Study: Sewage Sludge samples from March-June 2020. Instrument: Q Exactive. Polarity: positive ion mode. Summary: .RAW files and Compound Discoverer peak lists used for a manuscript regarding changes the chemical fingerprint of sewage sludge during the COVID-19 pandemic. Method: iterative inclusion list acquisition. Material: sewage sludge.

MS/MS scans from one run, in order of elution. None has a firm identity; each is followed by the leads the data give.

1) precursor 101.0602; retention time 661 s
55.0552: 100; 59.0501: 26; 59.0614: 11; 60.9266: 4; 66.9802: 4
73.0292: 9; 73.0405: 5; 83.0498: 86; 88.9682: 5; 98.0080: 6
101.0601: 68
Losses from the precursor: H2O to 83.0498, C2H2O to 59.0501, CH2O2 to 55.0552. Fragments with one fitting formula: 83.0498 C5H7O+.

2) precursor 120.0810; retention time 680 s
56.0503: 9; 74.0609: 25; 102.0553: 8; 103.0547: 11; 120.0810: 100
Composition C8H10N+; not identified further. May be an in-source fragment.

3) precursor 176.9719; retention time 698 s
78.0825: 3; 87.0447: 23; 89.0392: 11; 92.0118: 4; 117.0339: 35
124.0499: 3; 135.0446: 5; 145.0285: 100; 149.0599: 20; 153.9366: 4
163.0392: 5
Unknown.

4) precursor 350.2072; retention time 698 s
68.8892: 5; 73.0364: 6; 74.0205: 6; 75.9656: 6; 120.0809: 100 C8H10N+
191.1174: 29; 219.1125: 16; 291.2124: 7; 316.2102: 8; 325.1308: 7
Tentatively Ala-Phe-Ile, CCC(C)C(NC(=O)C(Cc1ccccc1)NC(=O)C(C)N)C(=O)O or a related isomer (C18H27N3O4, [M+H]+). This scan alone may not settle the call.
Candidates for C18H27N3O4 [M+H]+, with the chance of each: Ala-Phe-Leu, CC(C)CC(NC(=O)C(Cc1ccccc1)NC(=O)C(C)N)C(=O)O: 0.14 | Ala-Phe-Ile, CCC(C)C(NC(=O)C(Cc1ccccc1)NC(=O)C(C)N)C(=O)O: 0.11 | something else: 0.75

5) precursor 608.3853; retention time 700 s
75.8892: 6; 87.0447: 12 C4H7O2+; 89.0603: 100 C4H9O2+; 92.0129: 7; 130.9458: 5
133.0863: 45 C6H13O3+; 171.1176: 7 C13H15+; 177.1119: 10 C8H17O4+; 271.1263: 6; 591.3568: 41
608.3812: 43 C26H58NO14+ (precursor)
Likely HO-PEG13-OH, OCCOCCOCCOCCOCCOCCOCCOCCOCCOCCOCCOCCOCCO (C26H54O14, [M+NH4]+).
Candidates for C26H54O14 [M+NH4]+, with the chance of each: HO-PEG13-OH, OCCOCCOCCOCCOCCOCCOCCOCCOCCOCCOCCOCCOCCO: 0.76 | something else: 0.24

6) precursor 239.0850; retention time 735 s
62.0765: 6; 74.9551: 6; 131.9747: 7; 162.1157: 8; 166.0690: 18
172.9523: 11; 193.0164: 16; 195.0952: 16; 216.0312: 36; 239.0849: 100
Ion formula probably C11H15N2O2S+. This spectrum alone may not be enough to confirm it.

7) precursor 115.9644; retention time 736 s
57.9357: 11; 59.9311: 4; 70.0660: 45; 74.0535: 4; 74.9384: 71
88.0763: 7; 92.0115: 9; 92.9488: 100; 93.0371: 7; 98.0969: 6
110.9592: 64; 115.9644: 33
Reads as inorganic or metal-containing ion.

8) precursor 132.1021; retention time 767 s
58.9501: 4; 62.9300: 10; 77.8709: 5; 86.0971: 100 C5H12N+; 90.9040: 31
98.0080: 9; 99.0037: 10; 108.9146: 6; 121.9664: 9; 122.0199: 13
126.9416: 6; 126.9620: 7
Tentatively Leucine, CC(C)CC(N)C(=O)O or a related isomer (C6H13NO2, [M+H]+).
Candidates for C6H13NO2 [M+H]+, with the chance of each: Leucine, CC(C)CC(N)C(=O)O: 0.56 | Isoleucine, CCC(C)C(N)C(=O)O: 0.10 | something else: 0.34

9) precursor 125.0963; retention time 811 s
53.0395: 2; 55.0188: 16 C3H3O+; 55.0552: 100 C4H7+; 55.9353: 8; 67.0551: 14 C5H7+
69.0343: 4 C4H5O+; 69.0707: 25 C5H9+; 79.0550: 20 C6H7+; 81.0706: 34 C6H9+; 83.0498: 7 C5H7O+
83.0863: 14 C6H11+; 91.0548: 2; 97.1017: 46 C7H13+; 107.0859: 19 C8H11+; 125.0963: 83 C8H13O+ (precursor)
Likely formula C8H12O ([M+H]+, ion C8H13O+).

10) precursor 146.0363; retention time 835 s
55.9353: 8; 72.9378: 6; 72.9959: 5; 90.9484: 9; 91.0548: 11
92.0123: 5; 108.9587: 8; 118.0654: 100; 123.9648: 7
Fragments with one fitting formula: 91.0548 C7H7+.

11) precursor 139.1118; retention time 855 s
55.0188: 5 C3H3O+; 55.0552: 10 C4H7+; 60.9402: 4; 67.0551: 4 C5H7+; 69.0342: 6 C4H5O+
69.0456: 10; 69.0706: 29 C5H9+; 79.0549: 13 C6H7+; 81.0706: 19 C6H9+; 83.0495: 7 C5H7O+
93.0704: 24 C7H9+; 95.0498: 6 C6H7O+; 95.0865: 24 C7H11+; 97.0653: 13 C6H9O+; 115.9644: 12
116.9723: 44; 121.0287: 100; 121.0649: 5; 121.1014: 27 C9H13+; 134.8555: 5
139.1120: 52 C9H15O+ (precursor)
Composition C9H15O+; not identified further.
Candidates for C9H14O [M+H]+, with the chance of each: Trans,cis-2,6-Nonadienal, CCC=CCCC=CC=O: 0.10 | something else: 0.90

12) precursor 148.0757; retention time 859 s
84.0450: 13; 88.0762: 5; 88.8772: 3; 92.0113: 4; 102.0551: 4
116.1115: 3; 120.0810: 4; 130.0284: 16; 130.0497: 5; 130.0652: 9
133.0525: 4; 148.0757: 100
Likely formula C9H9NO ([M+H]+, ion C9H10NO+).

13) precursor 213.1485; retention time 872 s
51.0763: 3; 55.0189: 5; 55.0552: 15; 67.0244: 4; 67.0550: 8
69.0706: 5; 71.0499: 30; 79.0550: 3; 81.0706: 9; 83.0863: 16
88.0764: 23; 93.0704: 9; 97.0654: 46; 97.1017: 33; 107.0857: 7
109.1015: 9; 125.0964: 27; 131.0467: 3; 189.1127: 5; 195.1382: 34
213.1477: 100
Losses from the precursor: H2O to 195.1382. Fragments with one fitting formula: 125.0964 C8H13O+, 109.1015 C8H13+, 107.0857 C8H11+, 97.1017 C7H13+, 97.0654 C6H9O+, 93.0704 C7H9+, 83.0863 C6H11+, 81.0706 C6H9+, 79.0550 C6H7+, 69.0706 C5H9+, 67.0550 C5H7+.

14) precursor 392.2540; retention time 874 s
52.0155: 3; 57.0708: 11 C4H9+; 59.0535: 5; 63.0938: 4; 71.0864: 9 C5H11+
86.0970: 11 C5H12N+; 93.9233: 4; 117.1449: 4; 120.0808: 25 C8H10N+; 149.0233: 100 C8H5O3+
150.0267: 37; 167.0342: 9 C8H7O4+; 233.1645: 12; 234.9574: 5; 276.8023: 4
Ion formula probably C21H34N3O4+. This spectrum alone may not be enough to confirm it.
Candidates for C21H33N3O4 [M+H]+, with the chance of each: CC(C)(C)C(=O)Nc1cc(NC(=O)C(C)(C)C)c(O)c(NC(=O)C(C)(C)C)c1 (in silico): 0.11 | something else: 0.89

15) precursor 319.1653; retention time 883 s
68.9745: 4; 76.9138: 4; 78.9151: 5; 97.8586: 5; 124.0760: 6 C7H10NO+
148.0757: 100 C9H10NO+; 166.0861: 87 C9H12NO2+; 172.9379: 5; 194.0813: 71 C10H12NO3+; 228.1016: 10
256.0965: 21; 273.1593: 14; 301.1551: 18 C17H21N2O3+; 302.1004: 11; 319.1639: 11 C17H23N2O4+ (precursor)
Likely formula C17H22N2O4 ([M+H]+, ion C17H23N2O4+). This scan alone may not settle the call.

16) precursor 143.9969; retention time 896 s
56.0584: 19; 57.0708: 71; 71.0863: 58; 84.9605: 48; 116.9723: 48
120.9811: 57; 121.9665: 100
Reads as inorganic or metal-containing ion.
